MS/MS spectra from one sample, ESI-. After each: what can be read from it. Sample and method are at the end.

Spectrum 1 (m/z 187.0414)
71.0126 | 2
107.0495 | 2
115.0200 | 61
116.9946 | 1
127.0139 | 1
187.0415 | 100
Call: Formula candidates: C8H11O3S- (60% of fragment height). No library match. tR 68 s. Collision energy 57.

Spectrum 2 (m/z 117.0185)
73.0286 | 100 (C3H5O2- (loss of CO2))
99.0077 | 8 (C4H3O3- (loss of H2O))
99.9250 | 33
100.9251 | 3
117.0185 | 20 (C4H5O4- precursor)
Call: [M-H]- of C4H6O4, probably Succinic acid, O=C(O)CCC(=O)O. Confidence 0.75. tR 68 s. Collision energy 57.
Possible structures for C4H6O4 [M-H]- (probability): Succinic acid, O=C(O)CCC(=O)O, p=75%; none of these, p=25%

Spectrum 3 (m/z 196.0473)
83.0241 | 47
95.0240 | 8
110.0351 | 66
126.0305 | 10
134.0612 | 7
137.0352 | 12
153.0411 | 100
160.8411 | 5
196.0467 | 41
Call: Precursor loses HNCO to 153.0411. No confident formula. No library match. tR 68 s. Collision energy 57.

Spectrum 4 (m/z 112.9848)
68.9948 | 100 (CF3- (loss of CO2))
112.9846 | 4 (C2F3O2- precursor)
Call: [M-H]- of C2HF3O2, probably Trifluoroacetic acid, O=C(O)C(F)(F)F. A better scan would help confirm this. Confidence 0.76. tR 68 s. Collision energy 57.
Possible structures for C2HF3O2 [M-H]- (probability): Trifluoroacetic acid, O=C(O)C(F)(F)F, p=76%; none of these, p=24%

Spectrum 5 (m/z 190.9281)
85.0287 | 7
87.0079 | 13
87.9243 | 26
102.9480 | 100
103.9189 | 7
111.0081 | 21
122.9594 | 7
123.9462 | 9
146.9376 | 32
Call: Likely inorganic or metal-containing ion. Confidence 0.80. tR 69 s. Collision energy 57.

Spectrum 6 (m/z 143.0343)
78.9988 | 34
92.9947 | 51
99.0077 | 67 (C4H3O3- (loss of C2H4O))
99.0442 | 100 (C5H7O2- (loss of CO2))
106.0002 | 32
133.9262 | 37
143.0346 | 34 (C6H7O4- precursor)
Call: C6H7O4-; most likely C6H8O4 as [M-H]-. No structure assigned. Confidence 0.70. tR 69 s. Collision energy 57.
Possible structures for C6H8O4 [M-H]- (probability): Lactide, CC1OC(=O)C(C)OC1=O, p=31%; dimethylmaleic acid, CC(C(=O)O)=C(C)C(=O)O, p=7%; Dihydromuconic acid, O=C(O)CC=CCC(=O)O, p=5%; 1,1-Cyclobutanedicarboxylic acid, O=C(O)C1(C(=O)O)CCC1, p=4%; 1-(carboxymethyl)cyclopropane-1-carboxylic acid, O=C(O)CC1(C(=O)O)CC1, p=3%; none of these, p=50%

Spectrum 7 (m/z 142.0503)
51.9404 | 22
58.0286 | 26 (C2H4NO- (loss of C4H4O2))
74.9010 | 24
100.0392 | 100 (C4H6NO2- (loss of C2H2O))
104.0971 | 25
Call: C6H8NO3-; most likely C6H9NO3 as [M-H]-. No structure assigned. Confidence 0.82. tR 69 s. Collision energy 57.
Possible structures for C6H9NO3 [M-H]- (probability): 1-acetylazetidine-2-carboxylic acid, CC(=O)N1CCC1C(=O)O, p=23%; Methyl 2-acetamidoacrylate, C=C(NC(C)=O)C(=O)OC, p=5%; 4-hydroxy-4-methylpiperidine-2,6-dione, CC1(O)CC(=O)NC(=O)C1, p=4%; none of these, p=68%

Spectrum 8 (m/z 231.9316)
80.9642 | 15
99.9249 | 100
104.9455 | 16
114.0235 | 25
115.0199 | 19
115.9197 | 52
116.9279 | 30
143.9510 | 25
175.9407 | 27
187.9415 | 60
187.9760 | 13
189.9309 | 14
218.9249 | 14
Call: Likely inorganic or metal-containing ion. Confidence 0.80. tR 69 s. Collision energy 57.

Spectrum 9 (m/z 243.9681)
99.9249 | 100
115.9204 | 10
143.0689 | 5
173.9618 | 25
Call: Likely inorganic or metal-containing ion. Confidence 0.80. tR 70 s. Collision energy 57.

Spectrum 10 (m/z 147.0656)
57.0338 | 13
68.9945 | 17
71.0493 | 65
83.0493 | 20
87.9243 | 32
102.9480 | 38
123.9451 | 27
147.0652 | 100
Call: Best ion formula, uncertain: C6H11O4-. A better scan would help confirm this. tR 71 s. Collision energy 57.

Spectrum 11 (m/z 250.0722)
50.0780 | 8
54.0446 | 8
79.9566 | 20
80.9644 | 100
89.0232 | 25 (C3H5O3- (loss of C9H7NO2))
89.0387 | 9 (C7H5- (loss of C5H7NO5))
100.0031 | 21 (C3H2NO3- (loss of C9H10O2))
134.0363 | 68
135.0310 | 9
136.0345 | 10
149.0596 | 21 (C9H9O2- (loss of C3H3NO3))
163.0632 | 16
170.0566 | 21
190.0499 | 14 (C10H8NO3- (loss of C2H4O2))
191.0585 | 10
206.0811 | 43 (C11H12NO3- (loss of CO2))
250.0725 | 45 (C12H12NO5- precursor)
Call: Composition C12H12NO5-; not identified further. Class: Carboxylic acids and derivatives. A better scan would help confirm this. Confidence 0.98. tR 71 s. Collision energy 57.

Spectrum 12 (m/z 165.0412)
65.9977 | 8 (C3NO- (loss of C3H5N3O))
94.0399 | 4 (C4H4N3- (loss of C2HNO2))
108.0195 | 10 (C4H2N3O- (loss of C2H3NO))
112.0220 | 4
121.0284 | 9
122.0350 | 6 (C5H4N3O- (loss of HNCO))
126.0299 | 11 (C4H4N3O2- (loss of C2HN))
150.0178 | 6
165.0413 | 100 (C6H5N4O2- precursor)
Call: Tentatively 1-Methylxanthine, Cn1c(=O)[nH]c2nc[nH]c2c1=O or a related isomer (C6H6N4O2, [M-H]-). Confidence 0.57. tR 71 s. Collision energy 57.
Possible structures for C6H6N4O2 [M-H]- (probability): 1-Methylxanthine, Cn1c(=O)[nH]c2nc[nH]c2c1=O, p=29%; none of these, p=71%

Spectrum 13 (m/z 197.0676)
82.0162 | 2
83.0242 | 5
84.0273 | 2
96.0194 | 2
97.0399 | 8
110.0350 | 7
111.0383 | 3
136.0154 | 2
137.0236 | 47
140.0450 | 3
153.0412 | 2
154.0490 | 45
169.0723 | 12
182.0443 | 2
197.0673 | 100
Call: Composition C7H9N4O3-; not identified further. tR 71 s. Collision energy 57.

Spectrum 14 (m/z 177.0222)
72.9921 | 100 (C2HO3- (loss of C4H8OS))
75.0080 | 55 (C2H3O3- (loss of C4H6OS))
85.0286 | 28 (C4H5O2- (loss of C2H4O2S))
92.9948 | 78
99.9980 | 13
113.0013 | 21
177.0218 | 94 (C6H9O4S- precursor)
Call: Tentatively 2,3-dihydroxy-5-methylthio-4-pentenoic acid, CSC=CC(O)C(O)C(=O)O (C6H10O4S, [M-H]-). Confidence 0.62. tR 72 s. Collision energy 57.
Possible structures for C6H10O4S [M-H]- (probability): 2,3-dihydroxy-5-methylthio-4-pentenoic acid, CSC=CC(O)C(O)C(=O)O, p=62%; none of these, p=38%

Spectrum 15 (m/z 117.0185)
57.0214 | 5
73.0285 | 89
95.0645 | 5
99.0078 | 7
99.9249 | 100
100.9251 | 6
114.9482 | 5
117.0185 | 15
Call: Composition C4H5O4-; not identified further. May be an in-source fragment. tR 72 s. Collision energy 57.

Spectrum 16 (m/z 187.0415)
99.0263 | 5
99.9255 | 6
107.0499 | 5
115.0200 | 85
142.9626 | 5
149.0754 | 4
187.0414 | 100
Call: Formula candidates: C8H11O3S- (68% of fragment height). If right, neutral C8H12O3S, [M-H]-. Under C8H11O3S-: fragment formulas: 115.0200 C5H7OS-, 107.0499 C7H7O-, 99.0263 C5H7S-. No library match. tR 72 s. Collision energy 57.

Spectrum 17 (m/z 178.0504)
55.0775 | 9
72.9921 | 16 (C2HO3- (loss of C7H7N))
86.0312 | 10
104.9330 | 11
114.0239 | 13
134.0603 | 100 (C8H8NO- (loss of CO2))
178.0504 | 98 (C9H8NO3- precursor)
Call: Best ion formula, uncertain: C9H8NO3-. May be an in-source fragment. Confidence 0.88. tR 73 s. Collision energy 57.

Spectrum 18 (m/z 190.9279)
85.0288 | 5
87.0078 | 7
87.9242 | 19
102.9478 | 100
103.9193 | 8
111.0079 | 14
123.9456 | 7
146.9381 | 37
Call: Likely inorganic or metal-containing ion. Confidence 0.80. tR 73 s. Collision energy 57.

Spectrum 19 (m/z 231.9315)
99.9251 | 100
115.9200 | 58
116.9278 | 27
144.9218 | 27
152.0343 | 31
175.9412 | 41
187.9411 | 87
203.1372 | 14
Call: Likely inorganic or metal-containing ion. Confidence 0.80. tR 74 s. Collision energy 57.

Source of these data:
Instrument: Thermo Q Exactive HF hybrid Orbitrap
Material: bacterial growth medium
Medium: Brain Heart Infusion
Run type: medium control
Run details: chromatography: HILIC; ACQUITY UPLC BEH Amide (150 x 2.1mm,1.7um)
Title: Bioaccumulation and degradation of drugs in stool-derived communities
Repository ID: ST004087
